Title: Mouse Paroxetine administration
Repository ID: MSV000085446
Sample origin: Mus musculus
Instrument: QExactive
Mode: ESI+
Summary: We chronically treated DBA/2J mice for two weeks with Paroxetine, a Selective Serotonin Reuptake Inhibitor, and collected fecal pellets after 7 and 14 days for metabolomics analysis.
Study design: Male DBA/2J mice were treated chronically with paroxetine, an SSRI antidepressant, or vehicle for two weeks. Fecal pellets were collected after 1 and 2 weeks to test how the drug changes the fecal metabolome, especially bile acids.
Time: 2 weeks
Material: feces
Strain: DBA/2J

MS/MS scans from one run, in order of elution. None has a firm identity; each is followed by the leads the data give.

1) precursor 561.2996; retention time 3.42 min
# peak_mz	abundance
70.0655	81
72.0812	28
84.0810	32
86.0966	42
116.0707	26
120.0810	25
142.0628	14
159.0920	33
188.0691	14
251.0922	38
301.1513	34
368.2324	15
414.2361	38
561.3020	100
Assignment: By mass alone: 159.0920 C10H11N2+, 120.0810 C8H10N+, 116.0707 C5H10NO2+, 86.0966 C5H12N+, 84.0810 C5H10N+, 72.0812 C4H10N+, 70.0655 C4H8N+.

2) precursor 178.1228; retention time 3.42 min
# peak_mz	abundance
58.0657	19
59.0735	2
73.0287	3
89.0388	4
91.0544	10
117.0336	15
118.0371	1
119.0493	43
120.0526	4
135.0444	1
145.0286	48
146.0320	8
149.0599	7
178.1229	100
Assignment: Likely formula C11H16NO ([M]+, ion C11H16NO+).

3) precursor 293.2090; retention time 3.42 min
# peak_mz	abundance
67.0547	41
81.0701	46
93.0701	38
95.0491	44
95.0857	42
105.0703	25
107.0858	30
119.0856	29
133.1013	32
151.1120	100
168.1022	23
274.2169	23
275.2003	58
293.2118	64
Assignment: By mass alone: 95.0857 C7H11+, 93.0701 C7H9+, 81.0701 C6H9+, 67.0547 C5H7+.

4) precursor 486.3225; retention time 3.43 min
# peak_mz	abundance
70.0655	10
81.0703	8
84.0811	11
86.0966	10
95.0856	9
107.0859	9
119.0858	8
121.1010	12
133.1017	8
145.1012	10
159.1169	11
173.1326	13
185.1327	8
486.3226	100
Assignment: Tentative formulas, best first: C29H44NO5+, score 0.76. If C29H44NO5+: fragment formulas: 185.1327 C14H17+, 173.1326 C13H17+, 159.1169 C12H15+, 145.1012 C11H13+, 133.1017 C10H13+, 121.1010 C9H13+, 119.0858 C9H11+, 107.0859 C8H11+, 95.0856 C7H11+, 86.0966 C5H12N+, 84.0811 C5H10N+, 81.0703 C6H9+, 70.0655 C4H8N+.

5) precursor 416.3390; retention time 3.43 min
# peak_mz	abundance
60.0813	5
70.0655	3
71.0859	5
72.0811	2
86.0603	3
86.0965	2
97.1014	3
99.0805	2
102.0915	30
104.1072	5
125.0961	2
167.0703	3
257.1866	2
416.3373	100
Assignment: Best ion formula, uncertain: C23H46NO5+. Confidence 0.85.
Peaks: m/z 60.0813 C3H10N+; m/z 70.0655 C4H8N+; m/z 71.0859 C5H11+; m/z 72.0811 C4H10N+; m/z 86.0603 C4H8NO+; m/z 86.0965 C5H12N+; m/z 97.1014 C7H13+; m/z 99.0805 C6H11O+; m/z 102.0915 C5H12NO+; m/z 104.1072 C5H14NO+; m/z 125.0961 C8H13O+; m/z 167.0703 C9H11O3+; m/z 416.3373 C23H46NO5+ precursor

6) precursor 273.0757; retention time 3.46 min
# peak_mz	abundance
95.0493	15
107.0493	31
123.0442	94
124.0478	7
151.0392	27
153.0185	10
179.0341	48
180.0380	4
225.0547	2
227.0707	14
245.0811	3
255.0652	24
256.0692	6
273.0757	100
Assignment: Tentatively BIDD:ER0071, O=C1c2c(O)cc(O)cc2OCC1c1ccc(O)cc1 (C15H12O5, [M+H]+). Class: Isoflavonoids. Confidence 0.53.
Peaks: m/z 95.0493 C6H7O+ (C9H6O4 lost); m/z 107.0493 C7H7O+ (C8H6O4 lost); m/z 123.0442 C7H7O2+ (C8H6O3 lost); m/z 151.0392 C8H7O3+ (C7H6O2 lost); m/z 153.0185 C7H5O4+ (C8H8O lost); m/z 179.0341 C9H7O4+ (C6H6O lost); m/z 227.0707 C14H11O3+ (CH2O2 lost); m/z 255.0652 C15H11O4+ (H2O lost); m/z 273.0757 C15H13O5+ precursor
Ranked candidates for C15H12O5 [M+H]+: BIDD:ER0071, O=C1c2c(O)cc(O)cc2OCC1c1ccc(O)cc1 (0.53); 6-Hydroxydihydrodaidzein, O=C1c2cc(O)c(O)cc2OCC1c1ccc(O)cc1 (0.18); 8-Hydroxydihydrodaidzein, O=C1c2ccc(O)c(O)c2OCC1c1ccc(O)cc1 (0.05); 7,8-dihydroxy-3-(4-hydroxyphenyl)-3,4-dihydrochromen-2-one, O=C1Oc2c(ccc(O)c2O)CC1c1ccc(O)cc1 (0.04); other (0.20)

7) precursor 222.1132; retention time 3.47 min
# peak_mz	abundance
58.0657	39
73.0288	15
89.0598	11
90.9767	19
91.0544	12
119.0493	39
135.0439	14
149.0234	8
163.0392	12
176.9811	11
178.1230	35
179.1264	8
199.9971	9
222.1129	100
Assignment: Best ion formula, uncertain: C12H16NO3+. Confidence 0.61.
Peaks: m/z 58.0657 C3H8N+ (C9H8O3 lost); m/z 73.0288 C3H5O2+ (C9H11NO lost); m/z 91.0544 C7H7+ (C5H9NO3 lost); m/z 119.0493 C8H7O+ (C4H9NO2 lost); m/z 135.0439 C8H7O2+ (C4H9NO lost); m/z 149.0234 C8H5O3+ (C4H11N lost); m/z 163.0392 C9H7O3+ (C3H9N lost); m/z 178.1230 C11H16NO+ (CO2 lost); m/z 222.1129 C12H16NO3+ precursor

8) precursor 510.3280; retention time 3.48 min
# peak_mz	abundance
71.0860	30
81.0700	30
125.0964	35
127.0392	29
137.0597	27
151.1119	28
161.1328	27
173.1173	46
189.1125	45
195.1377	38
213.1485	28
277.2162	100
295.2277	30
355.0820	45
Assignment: Likely formula C24H44O10 ([M+NH4]+, ion C24H48NO10+). Confidence 0.88.
Peaks: m/z 71.0860 C5H11+; m/z 81.0700 C6H9+; m/z 125.0964 C8H13O+; m/z 127.0392 C6H7O3+; m/z 137.0597 C8H9O2+; m/z 151.1119 C10H15O+; m/z 161.1328 C12H17+; m/z 173.1173 C9H17O3+; m/z 189.1125 C9H17O4+; m/z 195.1377 C12H19O2+; m/z 213.1485 C12H21O3+; m/z 277.2162 C18H29O2+

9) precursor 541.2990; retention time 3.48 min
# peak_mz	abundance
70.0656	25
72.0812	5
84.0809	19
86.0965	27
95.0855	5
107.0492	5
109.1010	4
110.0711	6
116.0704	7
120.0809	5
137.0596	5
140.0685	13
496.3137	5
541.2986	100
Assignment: By mass alone: 120.0809 C8H10N+, 116.0704 C5H10NO2+, 110.0711 C5H8N3+, 109.1010 C8H13+, 95.0855 C7H11+, 86.0965 C5H12N+, 84.0809 C5H10N+, 72.0812 C4H10N+, 70.0656 C4H8N+.

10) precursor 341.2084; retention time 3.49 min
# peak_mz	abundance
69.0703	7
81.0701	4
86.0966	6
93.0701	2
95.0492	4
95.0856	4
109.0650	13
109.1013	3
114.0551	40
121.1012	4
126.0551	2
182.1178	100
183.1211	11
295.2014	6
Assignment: Likely formula C17H28N2O5 ([M+H]+, ion C17H29N2O5+). A better scan would help confirm this. Confidence 0.72.
Peaks: m/z 69.0703 C5H9+; m/z 86.0966 C5H12N+; m/z 109.0650 C7H9O+; m/z 114.0551 C5H8NO2+; m/z 182.1178 C10H16NO2+ (C7H13NO3 lost); m/z 295.2014 C16H27N2O3+ (CH2O2 lost)

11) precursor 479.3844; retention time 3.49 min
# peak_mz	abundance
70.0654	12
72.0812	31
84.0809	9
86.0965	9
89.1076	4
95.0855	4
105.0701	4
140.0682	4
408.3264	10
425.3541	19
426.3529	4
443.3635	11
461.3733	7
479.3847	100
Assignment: [M+H]+ of C28H50N2O4; probably Putrescine-CA, CC(CCC(=O)NCCCCN)C1CCC2C3C(O)CC4CC(O)CCC4(C)C3CC(O)C12C or a near isomer. Class: Steroids and steroid derivatives. Confidence 0.84.
Peaks: m/z 70.0654 C4H8N+; m/z 72.0812 C4H10N+; m/z 84.0809 C5H10N+; m/z 86.0965 C5H12N+; m/z 89.1076 C4H13N2+; m/z 95.0855 C7H11+; m/z 105.0701 C8H9+; m/z 408.3264 C28H42NO+ (H9NO3 lost); m/z 425.3541 C28H45N2O+ (3 H2O lost); m/z 443.3635 C28H47N2O2+ (2 H2O lost); m/z 461.3733 C28H49N2O3+ (H2O lost); m/z 479.3847 C28H51N2O4+ precursor
Ranked candidates for C28H50N2O4 [M+H]+: Putrescine-CA, CC(CCC(=O)NCCCCN)C1CCC2C3C(O)CC4CC(O)CCC4(C)C3CC(O)C12C (0.22); CC(CCC(=O)NCCCCN)C1C(O)CC2C3C(O)CC4CC(O)CCC4(C)C3CCC21C (in silico) (0.06); other (0.72)

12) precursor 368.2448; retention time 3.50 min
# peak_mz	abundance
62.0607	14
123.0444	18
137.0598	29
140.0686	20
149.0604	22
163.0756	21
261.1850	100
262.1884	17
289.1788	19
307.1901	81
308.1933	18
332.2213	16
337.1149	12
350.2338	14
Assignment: Mass differences fit H2O to 350.2338. Tentative formulas, best first: C20H34NO5+, score 0.79. If C20H34NO5+: peaks explained: 350.2338 C20H32NO4+, 332.2213 C20H30NO3+, 307.1901 C18H27O4+, 289.1788 C18H25O3+, 261.1850 C17H25O2+, 163.0756 C10H11O2+, 149.0604 C9H9O2+, 137.0598 C8H9O2+, 123.0444 C7H7O2+, 62.0607 C2H8NO+.

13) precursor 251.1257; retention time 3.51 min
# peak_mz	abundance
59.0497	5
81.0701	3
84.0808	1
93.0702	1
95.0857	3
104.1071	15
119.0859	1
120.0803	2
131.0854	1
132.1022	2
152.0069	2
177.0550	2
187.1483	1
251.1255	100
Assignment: By mass alone: 132.1022 C6H14NO2+, 131.0854 C10H11+, 120.0803 C8H10N+, 104.1071 C5H14NO+, 95.0857 C7H11+, 93.0702 C7H9+, 84.0808 C5H10N+, 81.0701 C6H9+, 59.0497 C3H7O+.

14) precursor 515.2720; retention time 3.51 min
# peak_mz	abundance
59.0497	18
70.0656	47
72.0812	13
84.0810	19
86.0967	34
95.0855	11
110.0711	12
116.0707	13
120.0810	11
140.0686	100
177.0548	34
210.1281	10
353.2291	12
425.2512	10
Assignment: By mass alone: 120.0810 C8H10N+, 116.0707 C5H10NO2+, 110.0711 C5H8N3+, 95.0855 C7H11+, 86.0967 C5H12N+, 84.0810 C5H10N+, 72.0812 C4H10N+, 70.0656 C4H8N+, 59.0497 C3H7O+.

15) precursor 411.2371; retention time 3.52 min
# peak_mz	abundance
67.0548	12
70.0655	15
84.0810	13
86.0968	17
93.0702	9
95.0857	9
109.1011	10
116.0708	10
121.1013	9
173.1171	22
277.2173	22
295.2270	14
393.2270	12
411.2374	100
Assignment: Mass differences fit H2O to 393.2270. By mass alone: 121.1013 C9H13+, 116.0708 C5H10NO2+, 109.1011 C8H13+, 95.0857 C7H11+, 93.0702 C7H9+, 86.0968 C5H12N+, 84.0810 C5H10N+, 70.0655 C4H8N+, 67.0548 C5H7+. Tentative formulas, best first: C23H31N4O3+, score 0.12.

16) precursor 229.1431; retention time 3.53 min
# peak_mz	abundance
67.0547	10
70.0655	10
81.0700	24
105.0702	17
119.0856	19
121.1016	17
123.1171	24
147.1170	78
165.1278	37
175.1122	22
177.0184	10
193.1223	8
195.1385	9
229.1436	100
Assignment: Mass differences fit 2 H2O to 193.1223, 3 H2O to 175.1122, CH2O2 + H2O to 165.1278. By mass alone: 165.1278 C11H17O+, 123.1171 C9H15+, 121.1016 C9H13+, 81.0700 C6H9+, 70.0655 C4H8N+, 67.0547 C5H7+.

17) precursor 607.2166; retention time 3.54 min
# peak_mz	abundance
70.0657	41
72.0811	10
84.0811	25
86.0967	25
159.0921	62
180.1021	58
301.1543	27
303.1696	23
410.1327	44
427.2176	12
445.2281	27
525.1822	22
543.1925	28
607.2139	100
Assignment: By mass alone: 159.0921 C10H11N2+, 86.0967 C5H12N+, 84.0811 C5H10N+, 72.0811 C4H10N+, 70.0657 C4H8N+.

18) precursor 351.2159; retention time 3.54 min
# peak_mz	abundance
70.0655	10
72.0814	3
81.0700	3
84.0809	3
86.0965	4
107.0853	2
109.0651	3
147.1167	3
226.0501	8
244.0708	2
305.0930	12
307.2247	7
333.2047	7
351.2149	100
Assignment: Mass differences fit H2O to 333.2047. By mass alone: 147.1167 C11H15+, 109.0651 C7H9O+, 107.0853 C8H11+, 86.0965 C5H12N+, 84.0809 C5H10N+, 81.0700 C6H9+, 72.0814 C4H10N+, 70.0655 C4H8N+.

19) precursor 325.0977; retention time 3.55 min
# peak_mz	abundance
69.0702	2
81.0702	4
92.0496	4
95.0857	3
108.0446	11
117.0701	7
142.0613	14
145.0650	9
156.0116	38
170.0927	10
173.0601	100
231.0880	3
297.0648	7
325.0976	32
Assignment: Likely formula C13H16N4O4S ([M+H]+, ion C13H17N4O4S+). Class: Benzene and substituted derivatives. Confidence 0.75.
Peaks: m/z 108.0446 C6H6NO+; m/z 117.0701 C9H9+; m/z 142.0613 C5H8N3O2+ (C8H9NO2S lost); m/z 145.0650 C10H9O+ (C3H8N4O3S lost); m/z 156.0116 C6H6NO2S+ (C7H11N3O2 lost); m/z 170.0927 C7H12N3O2+ (C6H5NO2S lost); m/z 173.0601 C11H9O2+ (C2H8N4O2S lost); m/z 297.0648 C11H13N4O4S+ (C2H4 lost); m/z 325.0976 C13H17N4O4S+ precursor

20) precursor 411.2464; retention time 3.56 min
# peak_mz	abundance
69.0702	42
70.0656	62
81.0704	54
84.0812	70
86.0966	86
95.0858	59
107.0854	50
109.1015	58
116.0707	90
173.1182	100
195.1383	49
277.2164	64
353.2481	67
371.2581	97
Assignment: By mass alone: 173.1182 C9H17O3+, 116.0707 C5H10NO2+, 109.1015 C8H13+, 107.0854 C8H11+, 95.0858 C7H11+, 86.0966 C5H12N+, 84.0812 C5H10N+, 81.0704 C6H9+, 70.0656 C4H8N+, 69.0702 C5H9+.

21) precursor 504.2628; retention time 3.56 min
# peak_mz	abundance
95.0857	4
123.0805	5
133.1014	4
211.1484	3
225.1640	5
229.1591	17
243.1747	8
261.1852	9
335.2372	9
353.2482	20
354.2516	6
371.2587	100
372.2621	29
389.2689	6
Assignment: The ion is C24H42NO8S+.

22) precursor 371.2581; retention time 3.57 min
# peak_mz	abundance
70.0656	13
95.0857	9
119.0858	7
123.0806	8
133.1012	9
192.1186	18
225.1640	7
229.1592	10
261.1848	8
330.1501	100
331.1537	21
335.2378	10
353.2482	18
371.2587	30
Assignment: Mass differences fit H2O to 353.2482, 2 H2O to 335.2378. By mass alone: 133.1012 C10H13+, 119.0858 C9H11+, 95.0857 C7H11+, 70.0656 C4H8N+.

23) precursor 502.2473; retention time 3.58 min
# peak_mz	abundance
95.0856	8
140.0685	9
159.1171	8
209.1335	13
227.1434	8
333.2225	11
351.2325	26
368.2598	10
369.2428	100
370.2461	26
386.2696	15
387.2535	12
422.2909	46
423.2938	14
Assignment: The ion is C24H40NO8S+.

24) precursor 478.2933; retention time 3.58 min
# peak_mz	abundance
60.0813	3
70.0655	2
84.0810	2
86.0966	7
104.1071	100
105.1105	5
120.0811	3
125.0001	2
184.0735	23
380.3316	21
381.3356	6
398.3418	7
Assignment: A weak lead: LPC 15:2, C23H44NO7P, [M+H]+. A better scan would help confirm this. Confidence 0.78.
Peaks: m/z 86.0966 C5H12N+; m/z 104.1071 C5H14NO+; m/z 184.0735 C5H15NO4P+

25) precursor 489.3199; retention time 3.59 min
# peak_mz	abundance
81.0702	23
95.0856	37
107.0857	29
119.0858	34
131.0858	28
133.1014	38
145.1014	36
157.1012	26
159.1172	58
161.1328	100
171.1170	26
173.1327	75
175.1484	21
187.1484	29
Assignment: By mass alone: 173.1327 C13H17+, 171.1170 C13H15+, 161.1328 C12H17+, 159.1172 C12H15+, 157.1012 C12H13+, 145.1014 C11H13+, 133.1014 C10H13+, 131.0858 C10H11+, 119.0858 C9H11+, 107.0857 C8H11+, 95.0856 C7H11+, 81.0702 C6H9+.

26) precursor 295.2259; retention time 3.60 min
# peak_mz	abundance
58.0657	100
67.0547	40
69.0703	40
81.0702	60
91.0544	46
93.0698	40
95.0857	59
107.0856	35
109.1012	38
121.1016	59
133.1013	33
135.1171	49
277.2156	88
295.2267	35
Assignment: The ion is C18H31O3+. Confidence 1.00.
Peaks: m/z 67.0547 C5H7+; m/z 69.0703 C5H9+; m/z 81.0702 C6H9+; m/z 91.0544 C7H7+; m/z 93.0698 C7H9+; m/z 95.0857 C7H11+; m/z 107.0856 C8H11+ (C10H20O3 lost); m/z 109.1012 C8H13+ (C10H18O3 lost); m/z 121.1016 C9H13+ (C9H18O3 lost); m/z 133.1013 C10H13+ (C8H18O3 lost); m/z 135.1171 C10H15+ (C8H16O3 lost); m/z 277.2156 C18H29O2+ (H2O lost); m/z 295.2267 C18H31O3+ precursor

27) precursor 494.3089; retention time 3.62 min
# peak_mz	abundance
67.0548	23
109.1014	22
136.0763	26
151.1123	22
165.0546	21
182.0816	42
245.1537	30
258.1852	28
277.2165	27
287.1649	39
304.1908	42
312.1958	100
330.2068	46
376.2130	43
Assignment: Best ion formula, uncertain: C25H45NNaO7+. Another ion of the same compound would help confirm this. Confidence 0.83.
Peaks: m/z 67.0548 C5H7+; m/z 109.1014 C8H13+; m/z 136.0763 C8H10NO+; m/z 151.1123 C10H15O+; m/z 165.0546 C9H9O3+; m/z 182.0816 C9H12NO3+; m/z 245.1537 C16H21O2+; m/z 258.1852 C17H24NO+; m/z 277.2165 C18H29O2+

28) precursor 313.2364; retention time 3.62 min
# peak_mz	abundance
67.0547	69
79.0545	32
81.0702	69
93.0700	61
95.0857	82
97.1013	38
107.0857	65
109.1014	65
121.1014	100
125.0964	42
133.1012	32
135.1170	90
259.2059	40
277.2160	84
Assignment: A weak lead: FA 18:1;O3, C18H34O5, [M+H-H2O]+. Confidence 0.50.
Peaks: m/z 67.0547 C5H7+; m/z 79.0545 C6H7+; m/z 81.0702 C6H9+; m/z 93.0700 C7H9+; m/z 95.0857 C7H11+; m/z 97.1013 C7H13+; m/z 107.0857 C8H11+; m/z 109.1014 C8H13+; m/z 121.1014 C9H13+ (C9H20O4 lost); m/z 125.0964 C8H13O+ (C10H20O3 lost); m/z 133.1012 C10H13+ (C8H20O4 lost); m/z 135.1170 C10H15+ (C8H18O4 lost); m/z 259.2059 C18H27O+ (3 H2O lost); m/z 277.2160 C18H29O2+ (2 H2O lost)

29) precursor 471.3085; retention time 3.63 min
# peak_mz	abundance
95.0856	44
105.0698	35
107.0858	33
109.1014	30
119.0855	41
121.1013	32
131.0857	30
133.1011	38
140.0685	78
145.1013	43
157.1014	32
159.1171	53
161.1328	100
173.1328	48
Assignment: By mass alone: 173.1328 C13H17+, 161.1328 C12H17+, 159.1171 C12H15+, 157.1014 C12H13+, 145.1013 C11H13+, 133.1011 C10H13+, 131.0857 C10H11+, 121.1013 C9H13+, 119.0855 C9H11+, 109.1014 C8H13+, 107.0858 C8H11+, 105.0698 C8H9+, 95.0856 C7H11+.
